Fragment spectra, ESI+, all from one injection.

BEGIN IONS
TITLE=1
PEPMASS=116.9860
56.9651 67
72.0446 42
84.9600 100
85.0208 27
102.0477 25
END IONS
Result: Reads as inorganic or metal-containing ion. This scan alone may not settle the call. Estimated probability 0.78. Eluted at 13.9 min. CE 35.

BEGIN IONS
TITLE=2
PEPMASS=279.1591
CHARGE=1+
57.0703 10 C4H9+
59.0494 2
71.0859 2
121.0288 2
149.0240 100 C8H5O3+
166.9312 2
203.1709 2
216.9355 2
219.0581 5
END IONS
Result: [M+H]+ of C16H22O4; probably Dibutyl phthalate, CCCCOC(=O)c1ccccc1C(=O)OCCCC or a near isomer. Likely class: Benzene and substituted derivatives. Estimated probability 0.82. Eluted at 13.9 min. CE 35.
Chance of each structure for C16H22O4 [M+H]+: Dibutyl phthalate, CCCCOC(=O)c1ccccc1C(=O)OCCCC 0.82; Diisobutyl phthalate, CC(C)COC(=O)c1ccccc1C(=O)OCC(C)C 0.06; not listed 0.12

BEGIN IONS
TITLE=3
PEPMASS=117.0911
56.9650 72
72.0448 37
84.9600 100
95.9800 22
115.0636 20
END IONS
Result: C6H13O2+; most likely C6H12O2 as [M+H]+. No structure assigned. Some main peaks are unassigned, so the spectrum may be mixed. The spectrum may be mixed. Eluted at 13.9 min. CE 35.

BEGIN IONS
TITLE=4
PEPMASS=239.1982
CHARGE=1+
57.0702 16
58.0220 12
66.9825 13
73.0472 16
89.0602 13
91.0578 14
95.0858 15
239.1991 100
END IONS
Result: Reads as siloxane background ion. This scan alone may not settle the call. Estimated probability 0.93. Eluted at 13.9 min. CE 35.

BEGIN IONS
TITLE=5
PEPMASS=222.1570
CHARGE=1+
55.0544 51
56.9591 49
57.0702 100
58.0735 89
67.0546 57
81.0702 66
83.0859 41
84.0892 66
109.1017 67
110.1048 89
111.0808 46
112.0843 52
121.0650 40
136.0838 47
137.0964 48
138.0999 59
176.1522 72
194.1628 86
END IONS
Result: Composition C14H21O2+; not identified further. What was isolated is the M+1 isotope of that ion. Eluted at 13.9 min. CE 35.

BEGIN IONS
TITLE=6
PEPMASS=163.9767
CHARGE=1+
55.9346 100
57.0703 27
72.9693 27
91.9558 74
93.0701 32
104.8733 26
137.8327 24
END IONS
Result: Reads as inorganic or metal-containing ion. This scan alone may not settle the call. Estimated probability 0.78. Eluted at 13.9 min. CE 35.

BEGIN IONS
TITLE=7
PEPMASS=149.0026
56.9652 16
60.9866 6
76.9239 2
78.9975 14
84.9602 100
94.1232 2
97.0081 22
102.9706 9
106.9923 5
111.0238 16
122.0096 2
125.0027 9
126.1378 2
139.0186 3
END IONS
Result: Likely calcium adduct ion: CaC5H5N2O+. Estimated probability 0.70. Eluted at 13.9 min. CE 35.

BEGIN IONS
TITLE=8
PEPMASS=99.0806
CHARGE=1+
55.0545 30 C4H7+ (C2H4O lost)
79.0545 48
81.0704 100 C6H9+ (H2O lost)
99.0808 28 C6H11O+ precursor
END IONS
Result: C6H11O+; most likely C6H10O as [M+H]+. No structure assigned. Estimated probability 0.78. Eluted at 13.9 min. CE 35.
Chance of each structure for C6H10O [M+H]+: Cyclohexanone, O=C1CCCCC1 0.13; 3-methylcyclopentanone, CC1CCC(=O)C1 0.08; 4-hexen-3-one, CC=CC(=O)CC 0.07; not listed 0.72

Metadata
Sample origin: Vibrio cholerae
MS platform: Thermo Fusion Orbitrap
Study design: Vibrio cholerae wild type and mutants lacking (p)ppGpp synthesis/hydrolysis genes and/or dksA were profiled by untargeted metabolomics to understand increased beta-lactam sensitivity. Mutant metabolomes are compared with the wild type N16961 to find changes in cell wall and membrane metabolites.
Strain: N16961 background
Material: bacterial cells
Method: rp pos
Sample: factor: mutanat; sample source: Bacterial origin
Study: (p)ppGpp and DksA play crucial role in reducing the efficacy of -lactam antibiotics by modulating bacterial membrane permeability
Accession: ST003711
